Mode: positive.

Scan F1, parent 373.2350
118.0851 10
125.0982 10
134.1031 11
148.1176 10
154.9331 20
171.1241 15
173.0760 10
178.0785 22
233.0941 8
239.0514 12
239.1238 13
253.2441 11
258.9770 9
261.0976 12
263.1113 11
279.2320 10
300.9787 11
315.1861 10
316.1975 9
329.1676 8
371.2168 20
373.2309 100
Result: Best ion formula, uncertain: C21H34NaO4+. Another ion of the same compound would help confirm this. Elutes at 6.1 min.

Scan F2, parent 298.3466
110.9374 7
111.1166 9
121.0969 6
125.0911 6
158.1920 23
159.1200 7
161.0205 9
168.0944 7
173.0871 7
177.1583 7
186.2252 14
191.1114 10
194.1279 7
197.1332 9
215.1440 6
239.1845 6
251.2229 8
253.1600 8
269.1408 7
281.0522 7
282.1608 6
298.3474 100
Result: Best ion formula, uncertain: C20H44N+. Elutes at 6.4 min.

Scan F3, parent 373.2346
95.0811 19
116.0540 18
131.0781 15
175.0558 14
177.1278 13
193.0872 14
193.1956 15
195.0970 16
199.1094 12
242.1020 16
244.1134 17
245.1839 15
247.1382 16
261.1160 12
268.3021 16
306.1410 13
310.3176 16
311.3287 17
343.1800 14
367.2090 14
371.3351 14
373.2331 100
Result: Best ion formula, uncertain: C21H34NaO4+. Another ion of the same compound would help confirm this. Some main peaks are unassigned, so the spectrum may be mixed. Elutes at 6.3 min.

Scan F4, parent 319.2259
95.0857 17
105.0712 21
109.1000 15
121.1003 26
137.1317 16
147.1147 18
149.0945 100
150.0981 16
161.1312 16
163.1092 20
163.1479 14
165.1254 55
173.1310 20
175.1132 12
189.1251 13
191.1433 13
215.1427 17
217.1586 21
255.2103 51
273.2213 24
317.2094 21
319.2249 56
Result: [M+H]+ of C20H30O3; best candidate, uncertain: Steviol, C=C1CC23CCC4C(C)(C(=O)O)CCCC4(C)C2CCC1(O)C3. Elutes at 6.0 min.
Candidates for C20H30O3 [M+H]+, with the chance of each: Steviol, C=C1CC23CCC4C(C)(C(=O)O)CCCC4(C)C2CCC1(O)C3 (59%); Isosteviol, CC12CCC3C(CCC4C(C)(C(=O)O)CCCC34C)(CC1=O)C2 (19%); C=CC1(C)CCC2C(=C(O)CC3C(C)(C(=O)O)CCCC23C)C1 (4%); CC(C)C1=CC2=C(O)CC3C(C)(C(=O)O)CCCC3(C)C2CC1 (3%); C=C1C(=O)C2(C)CCC3C(C)(C(=O)O)CCCC3(C)C2CC1C (3%); other (12%)
Assigned peaks: 95.0857: C7H11+; 109.1000: C8H13+; 121.1003: C9H13+; 137.1317: C10H17+; 149.0945: C10H13O+; 161.1312: C12H17+; 163.1479: C12H19+; 173.1310: C13H17+; 191.1433: C13H19O+; 215.1427: C15H19O+; 217.1586: C15H21O+; 255.2103: C19H27+ loss of CH2O2 + H2O; 273.2213: C19H29O+ loss of CH2O2; 319.2249: precursor

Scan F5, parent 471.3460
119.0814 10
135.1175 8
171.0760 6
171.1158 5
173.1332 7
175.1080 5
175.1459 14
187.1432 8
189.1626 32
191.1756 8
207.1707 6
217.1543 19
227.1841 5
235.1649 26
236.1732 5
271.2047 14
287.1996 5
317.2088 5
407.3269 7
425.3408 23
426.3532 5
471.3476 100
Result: Likely formula C30H46O4 ([M+H]+, ion C30H47O4+). Elutes at 6.2 min.

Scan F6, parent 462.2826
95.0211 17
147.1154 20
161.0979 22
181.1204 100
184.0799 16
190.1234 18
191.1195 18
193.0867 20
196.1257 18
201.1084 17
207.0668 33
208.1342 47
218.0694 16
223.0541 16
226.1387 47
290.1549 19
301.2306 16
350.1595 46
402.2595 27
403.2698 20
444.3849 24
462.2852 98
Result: Mass differences fit C2H4O2 to 402.2595. No confident formula. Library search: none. Elutes at 6.9 min.

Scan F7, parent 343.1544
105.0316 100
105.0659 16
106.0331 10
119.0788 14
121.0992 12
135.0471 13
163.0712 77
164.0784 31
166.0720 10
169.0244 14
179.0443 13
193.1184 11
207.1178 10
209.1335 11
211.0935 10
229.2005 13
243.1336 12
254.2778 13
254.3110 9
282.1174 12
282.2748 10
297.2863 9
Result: Composition C20H23O5+; not identified further. Some main peaks are unassigned, so the spectrum may be mixed. Elutes at 6.3 min.

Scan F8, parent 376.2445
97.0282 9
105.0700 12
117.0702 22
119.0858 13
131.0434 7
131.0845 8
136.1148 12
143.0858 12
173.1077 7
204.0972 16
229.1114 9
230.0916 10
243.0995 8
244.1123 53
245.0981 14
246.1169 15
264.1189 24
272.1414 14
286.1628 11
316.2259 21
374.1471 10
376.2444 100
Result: Best ion formula, uncertain: C22H34NO4+. A better scan would help confirm this. Elutes at 6.9 min.

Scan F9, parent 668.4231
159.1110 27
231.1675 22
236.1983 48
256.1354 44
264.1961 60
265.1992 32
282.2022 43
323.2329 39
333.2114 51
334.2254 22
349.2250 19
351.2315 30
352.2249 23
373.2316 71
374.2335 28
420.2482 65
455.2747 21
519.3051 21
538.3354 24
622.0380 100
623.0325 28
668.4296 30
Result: Best ion formula, uncertain: C33H58N5O9+. Elutes at 6.2 min.
Candidates for C33H57N5O9 [M+H]+, with the chance of each: Stephensiolide F, CCCCCCC=CCCCC(=O)NC1C(=O)NC(CO)C(=O)NC(CO)C(=O)NC(C(C)C)C(=O)NC(C(C)CC)C(=O)OC1C (29%); other (71%)
Assigned peaks: 264.1961: C16H26NO2+; 265.1992: C13H29O5+; 282.2022: C11H28N3O5+; 323.2329: C18H31N2O3+; 333.2114: C14H29N4O5+; 351.2315: C24H31O2+; 420.2482: C22H34N3O5+; 455.2747: C23H39N2O7+

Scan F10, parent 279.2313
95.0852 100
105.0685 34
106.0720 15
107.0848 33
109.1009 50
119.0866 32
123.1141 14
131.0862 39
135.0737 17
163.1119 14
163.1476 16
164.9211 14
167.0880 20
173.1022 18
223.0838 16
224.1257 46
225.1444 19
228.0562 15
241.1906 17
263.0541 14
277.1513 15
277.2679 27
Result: Composition C18H31O2+; not identified further. Some main peaks are unassigned, so the spectrum may be mixed. Elutes at 6.0 min.

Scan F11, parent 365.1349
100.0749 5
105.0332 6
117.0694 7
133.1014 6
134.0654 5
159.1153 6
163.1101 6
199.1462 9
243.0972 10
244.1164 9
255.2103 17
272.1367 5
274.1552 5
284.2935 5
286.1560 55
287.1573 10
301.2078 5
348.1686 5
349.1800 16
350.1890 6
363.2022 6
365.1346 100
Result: Best ion formula, uncertain: C20H22NaO5+. Elutes at 6.3 min.
Assigned peaks: 105.0332: C7H5O+; 117.0694: C9H9+; 133.1014: C10H13+; 243.0972: C13H16NaO3+; 365.1346: precursor

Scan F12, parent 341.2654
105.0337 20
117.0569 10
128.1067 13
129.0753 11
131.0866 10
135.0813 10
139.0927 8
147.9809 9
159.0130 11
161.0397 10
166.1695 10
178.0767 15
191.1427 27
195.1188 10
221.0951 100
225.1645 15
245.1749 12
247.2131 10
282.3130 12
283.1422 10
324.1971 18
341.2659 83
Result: Fragments with one fitting formula: 135.0813 C9H11O+. No confident formula. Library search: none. Elutes at 6.8 min.

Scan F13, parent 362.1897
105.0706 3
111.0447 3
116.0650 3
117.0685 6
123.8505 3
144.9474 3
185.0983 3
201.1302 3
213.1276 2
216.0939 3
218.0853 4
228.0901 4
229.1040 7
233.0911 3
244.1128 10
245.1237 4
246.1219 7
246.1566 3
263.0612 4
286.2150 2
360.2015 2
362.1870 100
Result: Fragments with one fitting formula: 111.0447 C6H7O2+, 105.0706 C8H9+. Tentative formulas, best first: C19H28N3O2S+ (score 0.10, explains 77%). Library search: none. Elutes at 6.0 min.

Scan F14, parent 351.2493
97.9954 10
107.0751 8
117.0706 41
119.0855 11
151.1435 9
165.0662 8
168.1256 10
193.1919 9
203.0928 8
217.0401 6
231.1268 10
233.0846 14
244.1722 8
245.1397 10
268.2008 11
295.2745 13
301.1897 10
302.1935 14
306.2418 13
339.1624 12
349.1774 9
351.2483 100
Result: Fragments with one fitting formula: 119.0855 C9H11+, 117.0706 C9H9+. No confident formula. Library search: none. Elutes at 6.4 min.

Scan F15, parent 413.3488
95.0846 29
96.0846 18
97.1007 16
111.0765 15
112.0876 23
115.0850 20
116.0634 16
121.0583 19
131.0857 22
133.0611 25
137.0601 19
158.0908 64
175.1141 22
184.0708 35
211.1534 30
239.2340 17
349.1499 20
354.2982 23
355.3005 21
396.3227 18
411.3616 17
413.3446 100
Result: Mass differences fit NH3 to 396.3227. Fragments with one fitting formula: 131.0857 C10H11+, 115.0850 C5H11N2O+, 97.1007 C7H13+. No confident formula. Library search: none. Elutes at 5.9 min.

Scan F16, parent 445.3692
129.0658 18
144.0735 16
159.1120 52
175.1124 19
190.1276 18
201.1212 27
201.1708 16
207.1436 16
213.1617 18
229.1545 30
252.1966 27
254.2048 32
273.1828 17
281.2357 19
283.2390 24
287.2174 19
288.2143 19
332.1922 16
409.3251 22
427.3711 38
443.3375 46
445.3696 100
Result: Best ion formula, uncertain: C29H49O3+. A better scan would help confirm this. Some main peaks are unassigned, so the spectrum may be mixed. Elutes at 6.7 min.

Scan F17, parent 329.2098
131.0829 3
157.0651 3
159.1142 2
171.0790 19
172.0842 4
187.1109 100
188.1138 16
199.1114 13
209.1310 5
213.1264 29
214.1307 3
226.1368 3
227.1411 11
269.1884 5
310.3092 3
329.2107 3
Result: [M+H]+ of C21H28O3; best candidate, uncertain: methyl 7-oxodehydroabietate, COC(=O)C1(C)CCCC2(C)c3ccc(C(C)C)cc3C(=O)CC12. Likely class: Prenol lipids. Elutes at 6.7 min.
Candidates for C21H28O3 [M+H]+, with the chance of each: methyl 7-oxodehydroabietate, COC(=O)C1(C)CCCC2(C)c3ccc(C(C)C)cc3C(=O)CC12 (53%); Cc1c(C(C)C)ccc2c1C(=O)CC1C(C)(C(=O)O)CCCC21C (4%); other (43%)
Assigned peaks: 171.0790: C12H11O+; 187.1109: C13H15O+; 199.1114: C14H15O+; 209.1310: C16H17+; 213.1264: C15H17O+; 227.1411: C16H19O+; 269.1884: C19H25O+ loss of C2H4O2; 329.2107: precursor

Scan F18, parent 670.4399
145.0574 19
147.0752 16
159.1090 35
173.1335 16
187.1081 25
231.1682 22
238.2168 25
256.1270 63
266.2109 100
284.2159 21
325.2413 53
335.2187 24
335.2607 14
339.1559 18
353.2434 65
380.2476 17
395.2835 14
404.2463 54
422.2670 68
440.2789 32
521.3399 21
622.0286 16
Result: Likely formula C33H59N5O9 ([M+H]+, ion C33H60N5O9+). Elutes at 6.5 min.
Candidates for C33H59N5O9 [M+H]+, with the chance of each: Stephensiolide I, CCCCCCCCCCCC(=O)NC1C(=O)NC(CO)C(=O)NC(CO)C(=O)NC(C(C)C)C(=O)NC(C(C)CC)C(=O)OC1C (38%); other (62%)
Assigned peaks: 147.0752: C5H11N2O3+; 173.1335: C13H17+; 187.1081: C8H15N2O3+; 238.2168: C15H28NO+; 256.1270: C11H18N3O4+; 266.2109: C16H28NO2+; 325.2413: C13H33N4O5+; 353.2434: C19H33N2O4+; 380.2476: C15H34N5O6+; 395.2835: C17H39N4O6+; 404.2463: C17H34N5O6+; 422.2670: C22H36N3O5+

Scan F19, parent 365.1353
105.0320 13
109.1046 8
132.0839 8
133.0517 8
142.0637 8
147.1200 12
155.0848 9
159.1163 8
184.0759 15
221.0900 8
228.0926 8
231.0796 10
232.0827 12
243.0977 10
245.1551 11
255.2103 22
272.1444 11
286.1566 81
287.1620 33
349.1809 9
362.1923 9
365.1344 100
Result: Likely Di(propylene glycol) dibenzoate, CC(COCC(C)OC(=O)c1ccccc1)OC(=O)c1ccccc1 (C20H22O5, [M+Na]+). Another ion of the same compound would help confirm this. Elutes at 6.2 min.
Assigned peaks: 155.0848: C12H11+; 159.1163: C12H15+; 231.0796: C17H11O+; 243.0977: C13H16NaO3+; 245.1551: C16H21O2+; 365.1344: precursor

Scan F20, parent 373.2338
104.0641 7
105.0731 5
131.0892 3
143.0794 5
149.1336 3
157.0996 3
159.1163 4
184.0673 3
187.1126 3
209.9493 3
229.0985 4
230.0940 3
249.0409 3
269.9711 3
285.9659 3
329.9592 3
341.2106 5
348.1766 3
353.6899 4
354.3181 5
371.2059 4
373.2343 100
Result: Best ion formula, uncertain: C21H34NaO4+. Elutes at 6.2 min.

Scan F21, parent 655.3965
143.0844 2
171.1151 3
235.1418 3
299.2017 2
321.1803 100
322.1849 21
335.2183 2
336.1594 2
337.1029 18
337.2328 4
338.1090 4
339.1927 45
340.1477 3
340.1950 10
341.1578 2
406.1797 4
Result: Best ion formula, uncertain: C40H56NaO6+. Elutes at 5.7 min.
Assigned peaks: 321.1803: C20H26NaO2+

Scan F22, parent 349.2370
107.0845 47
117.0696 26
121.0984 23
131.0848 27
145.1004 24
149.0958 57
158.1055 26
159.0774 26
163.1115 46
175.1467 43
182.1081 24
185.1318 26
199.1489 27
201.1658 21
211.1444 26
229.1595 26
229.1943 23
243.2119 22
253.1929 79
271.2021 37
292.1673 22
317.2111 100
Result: Likely formula C21H32O4 ([M+H]+, ion C21H33O4+). Elutes at 5.7 min.
Candidates for C21H32O4 [M+H]+, with the chance of each: COC1(C(C)C)C=C2C(=O)CC3C(C)(C(=O)O)CCCC3(C)C2CC1 (19%); agathicacid 15-methylester, C=C1CCC2C(C)(C(=O)O)CCCC2(C)C1CCC(C)=CC(=O)OC (12%); COC(=O)C1(C)CCCC2(C)C3CCC4(C)CC3(CCC12)CC(=O)O4 (4%); other (65%)
Assigned peaks: 107.0845: C8H11+; 117.0696: C9H9+; 131.0848: C10H11+; 145.1004: C11H13+; 149.0958: C10H13O+; 163.1115: C11H15O+; 175.1467: C13H19+; 185.1318: C14H17+; 199.1489: C15H19+; 229.1595: C16H21O+; 229.1943: C17H25+; 243.2119: C18H27+; 253.1929: C19H25+ loss of C2H8O4; 317.2111: C20H29O3+ loss of CH4O

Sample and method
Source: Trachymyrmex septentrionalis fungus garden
MS platform: maXis
Preparation in this study: Fungus garden extracted with DCM:MeOH 2:1; UPLC on Kinetex 1.7 um C18 column (50x2.1 mm) with maXis Q-TOF (Bruker) ESI MS/MS.
Material: fungus garden
Extract: DCM:MeOH 2:1
Method: C18 UHPLC, maXis Q-TOF ESI
Data set: 20180213 NSF FGA metadata MassIVE
